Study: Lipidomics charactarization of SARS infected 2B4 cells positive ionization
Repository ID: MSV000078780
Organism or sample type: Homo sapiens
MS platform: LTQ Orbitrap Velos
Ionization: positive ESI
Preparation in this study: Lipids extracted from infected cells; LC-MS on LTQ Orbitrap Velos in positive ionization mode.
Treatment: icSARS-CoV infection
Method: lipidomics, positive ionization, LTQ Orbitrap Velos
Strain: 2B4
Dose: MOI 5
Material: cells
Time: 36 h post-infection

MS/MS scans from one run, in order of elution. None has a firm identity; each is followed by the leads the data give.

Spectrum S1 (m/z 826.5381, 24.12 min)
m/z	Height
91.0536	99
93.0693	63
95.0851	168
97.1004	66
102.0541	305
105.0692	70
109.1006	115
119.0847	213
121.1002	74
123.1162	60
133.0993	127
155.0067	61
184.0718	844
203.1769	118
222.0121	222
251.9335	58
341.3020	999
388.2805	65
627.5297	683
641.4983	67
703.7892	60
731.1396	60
Tentative composition C41H81NO13P+. This ion alone may not settle the call.
Peak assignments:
  388.2805 C24H38NO3+
  341.3020 C21H41O3+
  203.1769 C15H23+
  184.0718 C5H15NO4P+
  133.0993 C10H13+
  123.1162 C9H15+
  121.1002 C9H13+
  119.0847 C9H11+
  109.1006 C8H13+
  105.0692 C8H9+
  97.1004 C7H13+
  95.0851 C7H11+
  93.0693 C7H9+
  91.0536 C7H7+

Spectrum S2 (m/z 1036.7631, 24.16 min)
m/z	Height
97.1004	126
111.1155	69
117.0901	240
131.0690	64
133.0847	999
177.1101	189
Likely formula C52H106O18 ([M+NH4]+, ion C52H110NO18+).
Peak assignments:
  177.1101 C8H17O4+
  133.0847 C6H13O3+
  131.0690 C6H11O3+
  117.0901 C6H13O2+
  111.1155 C8H15+
  97.1004 C7H13+
Candidates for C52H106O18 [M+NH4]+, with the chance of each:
  CCCCCCCCCCCCCCCCCCOCCOCCOCCOCCOCCOCCOCCOCCOCCOCCOCCOCCOCCOCCOCCOCCOCCO, p=48%
  none of these, p=52%

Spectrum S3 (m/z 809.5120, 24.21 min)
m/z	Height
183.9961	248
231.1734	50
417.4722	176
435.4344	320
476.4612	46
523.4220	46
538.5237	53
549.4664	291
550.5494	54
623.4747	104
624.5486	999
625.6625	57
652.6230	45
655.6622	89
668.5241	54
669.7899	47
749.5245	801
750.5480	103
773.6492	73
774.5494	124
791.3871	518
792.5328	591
Tentative composition C41H78O13P+. This scan alone may not settle the call.

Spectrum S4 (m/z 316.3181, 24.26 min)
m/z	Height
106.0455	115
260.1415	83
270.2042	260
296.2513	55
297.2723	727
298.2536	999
Tentative composition C19H42NO2+. This scan alone may not settle the call.

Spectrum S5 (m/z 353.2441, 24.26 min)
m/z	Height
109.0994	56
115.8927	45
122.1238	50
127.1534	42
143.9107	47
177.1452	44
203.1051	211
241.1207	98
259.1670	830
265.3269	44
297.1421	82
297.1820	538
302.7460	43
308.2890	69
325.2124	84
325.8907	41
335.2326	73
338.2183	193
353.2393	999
Mass differences fit C2H4 to 325.2124, C4H8 to 297.1820. Formula candidates: C24H33O2+, score 0.88. Assuming C24H33O2+: assigned ions: 297.1820 C20H25O2+, 259.1670 C17H23O2+, 241.1207 C16H17O2+, 203.1051 C13H15O2+, 109.0994 C8H13+. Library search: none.

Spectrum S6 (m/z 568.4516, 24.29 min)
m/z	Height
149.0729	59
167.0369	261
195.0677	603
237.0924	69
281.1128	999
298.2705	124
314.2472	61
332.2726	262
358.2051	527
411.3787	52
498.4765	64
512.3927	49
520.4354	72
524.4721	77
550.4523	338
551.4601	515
Tentative composition C33H62NO6+. This scan alone may not settle the call.

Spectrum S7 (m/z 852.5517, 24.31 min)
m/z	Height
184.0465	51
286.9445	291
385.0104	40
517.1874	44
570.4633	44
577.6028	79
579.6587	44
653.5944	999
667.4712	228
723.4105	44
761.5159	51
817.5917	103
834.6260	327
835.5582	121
Tentatively the lipid PI 34:2 (C43H79O13P, [M+NH4]+). This scan alone may not settle the call.
Peak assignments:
  667.4712 C38H67O9+

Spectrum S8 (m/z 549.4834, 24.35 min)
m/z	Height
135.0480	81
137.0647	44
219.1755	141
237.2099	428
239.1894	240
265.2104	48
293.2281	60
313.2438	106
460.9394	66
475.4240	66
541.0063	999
Composition C35H65O4+; not identified further. This scan alone may not settle the call. Much of the strong signal is not assigned to this ion.

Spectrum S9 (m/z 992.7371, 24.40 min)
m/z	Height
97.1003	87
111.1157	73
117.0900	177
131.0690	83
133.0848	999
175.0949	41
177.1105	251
Likely formula C50H102O17 ([M+NH4]+, ion C50H106NO17+).
Peak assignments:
  177.1105 C8H17O4+
  175.0949 C8H15O4+
  133.0848 C6H13O3+
  131.0690 C6H11O3+
  117.0900 C6H13O2+
  111.1157 C8H15+
  97.1003 C7H13+
Candidates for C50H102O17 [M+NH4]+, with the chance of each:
  CCCCCCCCCCCCCCCCCCOCCOCCOCCOCCOCCOCCOCCOCCOCCOCCOCCOCCOCCOCCOCCOCCO, p=50%
  CC(C)CCCCCCCCCCCCCCCOCCOCCOCCOCCOCCOCCOCCOCCOCCOCCOCCOCCOCCOCCOCCOCCO, p=5%
  none of these, p=45%

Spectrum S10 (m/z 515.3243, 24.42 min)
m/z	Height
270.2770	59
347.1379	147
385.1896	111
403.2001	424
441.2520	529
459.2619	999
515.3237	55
Tentative composition C31H48O4P+.
Peak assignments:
  515.3237 C31H48O4P+ precursor
  459.2619 C27H40O4P+ (loss of C4H8)
  441.2520 C27H38O3P+ (loss of C4H10O)
  403.2001 C23H32O4P+
  385.1896 C23H30O3P+
  347.1379 C19H24O4P+

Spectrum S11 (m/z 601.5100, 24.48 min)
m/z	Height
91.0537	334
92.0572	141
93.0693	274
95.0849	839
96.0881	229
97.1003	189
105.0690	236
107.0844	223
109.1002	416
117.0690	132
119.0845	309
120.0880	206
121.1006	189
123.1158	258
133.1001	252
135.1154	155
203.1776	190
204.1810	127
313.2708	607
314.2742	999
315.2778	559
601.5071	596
Low-mass fragments fit 135.1154 C10H15+, 133.1001 C10H13+, 123.1158 C9H15+, 121.1006 C9H13+, 119.0845 C9H11+, 117.0690 C9H9+, 109.1002 C8H13+, 107.0844 C8H11+, 105.0690 C8H9+, 97.1003 C7H13+, 95.0849 C7H11+, 93.0693 C7H9+, 91.0537 C7H7+. Often a marker: 91.0537 (benzyl or tropylium); isomers are possible. No confident formula. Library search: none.

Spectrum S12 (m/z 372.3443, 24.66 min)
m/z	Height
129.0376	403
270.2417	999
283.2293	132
Tentative composition C22H46NO3+. This scan alone may not settle the call.

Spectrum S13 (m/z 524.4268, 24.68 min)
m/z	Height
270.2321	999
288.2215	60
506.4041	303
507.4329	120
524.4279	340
Tentative composition C31H58NO5+. This scan alone may not settle the call.
Peak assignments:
  524.4279 C31H58NO5+ precursor
  270.2321 C20H30+•

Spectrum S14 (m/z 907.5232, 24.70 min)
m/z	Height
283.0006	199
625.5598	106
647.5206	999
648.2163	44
Likely formula C47H81O13P ([M+Na]+, ion C47H81NaO13P+). This scan alone may not settle the call.
Peak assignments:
  647.5206 C40H71O6+

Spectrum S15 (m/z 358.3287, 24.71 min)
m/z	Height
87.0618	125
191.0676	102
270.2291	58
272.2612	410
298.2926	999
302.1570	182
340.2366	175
Tentative composition C21H44NO3+. This scan alone may not settle the call.
